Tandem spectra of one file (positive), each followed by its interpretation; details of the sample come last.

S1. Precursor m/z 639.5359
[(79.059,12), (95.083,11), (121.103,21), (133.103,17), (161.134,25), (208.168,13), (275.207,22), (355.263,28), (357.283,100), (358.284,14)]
Ion formula probably C42H71O4+. Some main peaks are unassigned, so the spectrum may be mixed. RT = 9.2 min

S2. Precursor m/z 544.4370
[(81.072,12), (116.071,33) "C5H10NO2+", (165.092,100) "C10H13O2+", (205.124,9), (285.298,9), (523.526,27), (524.526,10), (542.436,8), (542.546,8), (544.441,17)]
Likely formula C34H57NO4 ([M+H]+, ion C34H58NO4+). RT = 9.3 min

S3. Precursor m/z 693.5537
[(95.091,6), (109.106,4), (266.284,8) "C18H36N+", (308.296,7) "C20H38NO+", (326.308,10), (327.309,4), (534.518,6), (552.537,100) "C35H70NO3+", (553.539,28), (554.548,4)]
Probably PE-Cer 35:0;O3, C37H77N2O7P, as [M+H]+. RT = 11.7 min

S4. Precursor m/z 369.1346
[(145.029,28) "C9H5O2+", (151.073,26), (161.061,20) "C10H9O2+", (177.055,100) "C10H9O3+", (219.069,17), (245.080,11), (253.090,20), (285.111,62), (286.117,10), (369.134,24) "C21H21O6+ precursor"]
Likely formula C21H20O6 ([M+H]+, ion C21H21O6+). This scan alone may not settle the call. RT = 11.6 min.
Candidates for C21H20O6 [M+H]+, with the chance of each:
  COc1cc(C=CC(=O)CC(=O)C=Cc2cccc(O)c2OC)ccc1O, p=0.13
  COc1ccc(C=CC(=O)CC(=O)C=Cc2cccc(O)c2OC)cc1O, p=0.06
  1,7-bis(3-hydroxy-4-methoxyphenyl)hepta-1,6-diene-3,5-dione, COc1ccc(C=CC(=O)CC(=O)C=Cc2ccc(OC)c(O)c2)cc1O, p=0.05
  curcumin, COc1cc(C=CC(=O)CC(=O)C=Cc2ccc(O)c(OC)c2)ccc1O, p=0.04
  other, p=0.72

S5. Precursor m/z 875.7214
[(283.263,100) "C18H35O2+", (284.267,12), (285.270,4), (311.295,96) "C20H39O2+", (312.297,23)]
[M+H]+ of C50H98O11; a weak lead is CCCCCCCCCCCCCCCCCC(=O)OCCOCCOCCOCCOCCOCCOCCOCCOC(=O)CCCCCCCCCCCCCCC or something close to it. RT = 9.2 min.
Candidates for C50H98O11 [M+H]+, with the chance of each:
  CCCCCCCCCCCCCCCCCC(=O)OCCOCCOCCOCCOCCOCCOCCOCCOC(=O)CCCCCCCCCCCCCCC, p=0.40
  other, p=0.60

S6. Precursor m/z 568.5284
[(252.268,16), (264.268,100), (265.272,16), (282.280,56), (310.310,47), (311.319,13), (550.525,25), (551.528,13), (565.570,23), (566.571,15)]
Composition C35H70NO4+; not identified further. RT = 8.6 min

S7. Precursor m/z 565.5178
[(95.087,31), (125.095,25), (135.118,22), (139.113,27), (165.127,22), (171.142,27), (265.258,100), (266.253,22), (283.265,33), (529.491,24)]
Composition C36H69O4+; not identified further. This scan alone may not settle the call. Some main peaks are unassigned, so the spectrum may be mixed. RT = 11.8 min

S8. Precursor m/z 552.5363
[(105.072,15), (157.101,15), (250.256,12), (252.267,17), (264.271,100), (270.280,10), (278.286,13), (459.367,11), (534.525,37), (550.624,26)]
Composition C35H70NO3+; not identified further. Some main peaks are unassigned, so the spectrum may be mixed. RT = 9.5 min

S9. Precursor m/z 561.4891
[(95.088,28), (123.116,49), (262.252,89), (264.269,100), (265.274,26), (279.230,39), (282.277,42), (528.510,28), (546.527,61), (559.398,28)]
Ion formula probably C36H65O4+. This scan alone may not settle the call. Some main peaks are unassigned, so the spectrum may be mixed. RT = 9.2 min

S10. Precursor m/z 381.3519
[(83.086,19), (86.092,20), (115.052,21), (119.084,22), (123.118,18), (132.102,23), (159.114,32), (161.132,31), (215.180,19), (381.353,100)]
Ion formula probably C28H45+. RT = 8.9 min

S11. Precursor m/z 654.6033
[(105.068,9), (121.102,9) "C9H13+", (133.103,18), (262.253,19) "C18H32N+", (280.264,33) "C18H34NO+", (600.578,9), (618.581,14), (636.592,100) "C40H78NO4+", (637.592,42), (654.602,64) "C40H80NO5+ precursor"]
Probably Cer 40:1;O4, C40H79NO5, as [M+H]+. RT = 9.9 min

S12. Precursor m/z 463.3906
[(85.102,8) "C6H13+", (98.985,100) "H4O4P+", (116.996,14), (121.037,8), (121.100,7), (165.090,9), (193.104,10), (311.317,7), (444.479,6), (463.397,13) "C26H56O4P+ precursor"]
Ion formula probably C26H56O4P+. This scan alone may not settle the call. RT = 9.3 min

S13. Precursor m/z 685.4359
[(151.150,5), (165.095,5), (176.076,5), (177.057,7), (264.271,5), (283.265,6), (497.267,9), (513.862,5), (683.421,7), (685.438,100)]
Composition C42H63NaO4P+; not identified further. Another ion of the same compound would help confirm this. RT = 9.5 min

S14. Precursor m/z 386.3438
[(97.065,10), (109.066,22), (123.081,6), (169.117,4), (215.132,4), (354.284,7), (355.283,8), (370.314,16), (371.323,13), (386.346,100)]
Fragments with one fitting formula: 97.065 C6H9O+. RT = 9.0 min

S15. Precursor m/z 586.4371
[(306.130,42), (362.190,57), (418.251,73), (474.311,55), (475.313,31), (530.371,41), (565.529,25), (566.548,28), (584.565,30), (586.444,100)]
Unknown. RT = 9.0 min

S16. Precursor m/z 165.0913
[(81.071,11) "C6H9+", (107.092,6), (119.083,9), (122.072,10) "C8H10O+•", (135.057,4), (137.096,16) "C9H13O+", (147.117,8), (165.092,100) "C10H13O2+ precursor"]
Likely formula C10H12O2 ([M+H]+, ion C10H13O2+). RT = 8.6 min.
Candidates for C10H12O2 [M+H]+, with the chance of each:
  C=C1C2C=CC(O2)C1C(=O)CC, p=0.22
  (2,3,5-trimethylphenyl) formate, Cc1cc(C)c(C)c(OC=O)c1, p=0.11
  3-[(E)-3-oxobut-1-enyl]bicyclo[1.1.1]pentane-1-carbaldehyde, CC(=O)C=CC12CC(C=O)(C1)C2, p=0.05
  other, p=0.62

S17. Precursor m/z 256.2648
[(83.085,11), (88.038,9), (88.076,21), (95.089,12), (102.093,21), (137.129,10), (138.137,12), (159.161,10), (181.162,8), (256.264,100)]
Fragments with one fitting formula: 88.076 C4H10NO+. RT = 12.0 min

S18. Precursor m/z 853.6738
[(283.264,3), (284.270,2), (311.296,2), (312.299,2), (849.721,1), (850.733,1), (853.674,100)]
Composition C48H94NaO10+; not identified further. Another ion of the same compound would help confirm this. RT = 9.3 min

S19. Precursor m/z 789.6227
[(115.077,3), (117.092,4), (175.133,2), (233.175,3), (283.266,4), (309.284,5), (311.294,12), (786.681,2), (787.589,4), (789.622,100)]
Fragments with one fitting formula: 117.092 C6H13O2+. RT = 8.7 min

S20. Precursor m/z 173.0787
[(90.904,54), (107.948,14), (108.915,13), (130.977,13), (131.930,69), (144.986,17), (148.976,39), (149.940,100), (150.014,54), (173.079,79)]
Ion formula probably C6H14NaO4+. This scan alone may not settle the call. Some main peaks are unassigned, so the spectrum may be mixed. RT = 11.3 min

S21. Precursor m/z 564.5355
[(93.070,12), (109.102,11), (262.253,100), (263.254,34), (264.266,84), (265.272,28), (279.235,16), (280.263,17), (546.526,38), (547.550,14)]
Composition C36H70NO3+; not identified further. This scan alone may not settle the call. RT = 9.2 min

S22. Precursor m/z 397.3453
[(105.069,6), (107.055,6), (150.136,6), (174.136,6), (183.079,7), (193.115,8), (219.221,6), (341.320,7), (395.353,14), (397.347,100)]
Composition C28H45O+; not identified further. This scan alone may not settle the call. RT = 9.0 min

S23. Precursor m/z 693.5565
[(266.288,4), (308.294,6), (326.300,7), (516.523,5), (534.527,13) "C35H68NO2+", (535.536,8), (552.537,100) "C35H70NO3+", (553.539,23), (554.547,8), (693.555,5) "C37H78N2O7P+ precursor"]
Probably PE-Cer 35:0;O3, C37H77N2O7P, as [M+H]+. RT = 10.1 min

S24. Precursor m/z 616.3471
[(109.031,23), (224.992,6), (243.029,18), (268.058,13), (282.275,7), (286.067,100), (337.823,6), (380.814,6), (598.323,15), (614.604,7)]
Ion formula probably C27H55NO12P+. This scan alone may not settle the call. RT = 10.1 min

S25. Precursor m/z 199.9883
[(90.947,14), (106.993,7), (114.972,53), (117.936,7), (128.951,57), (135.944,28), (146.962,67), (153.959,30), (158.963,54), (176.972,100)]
Reads as inorganic or metal-containing ion. RT = 11.3 min

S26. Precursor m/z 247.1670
[(124.087,100) "C6H10N3+", (125.081,9), (159.083,12), (189.109,7)]
Ion formula probably C12H19N6+. RT = 12.3 min

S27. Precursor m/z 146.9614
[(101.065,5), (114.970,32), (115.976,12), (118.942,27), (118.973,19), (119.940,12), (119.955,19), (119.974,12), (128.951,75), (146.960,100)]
Reads as inorganic or metal-containing ion. RT = 10.6 min

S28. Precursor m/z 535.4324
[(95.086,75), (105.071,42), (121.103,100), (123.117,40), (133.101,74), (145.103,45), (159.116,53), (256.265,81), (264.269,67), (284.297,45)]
Ion formula probably C40H55+. This scan alone may not settle the call. RT = 9.4 min

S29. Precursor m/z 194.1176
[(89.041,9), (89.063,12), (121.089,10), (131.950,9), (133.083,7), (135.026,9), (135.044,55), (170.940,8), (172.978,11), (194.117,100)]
Likely formula C11H15NO2 ([M+H]+, ion C11H16NO2+). RT = 11.1 min

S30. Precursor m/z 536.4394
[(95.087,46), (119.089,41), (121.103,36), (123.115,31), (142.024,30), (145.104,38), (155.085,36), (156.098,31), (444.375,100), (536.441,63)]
Fragments with one fitting formula: 155.085 C12H11+. RT = 11.9 min

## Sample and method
Species: Homo sapiens
MS platform: maXis
Extract: 90% ethanol
Material: feces (swab extract)
Method: RP C18 LC-MS/MS positive, maXis qTOF
Title: AMG 500 antibiotics 09222016
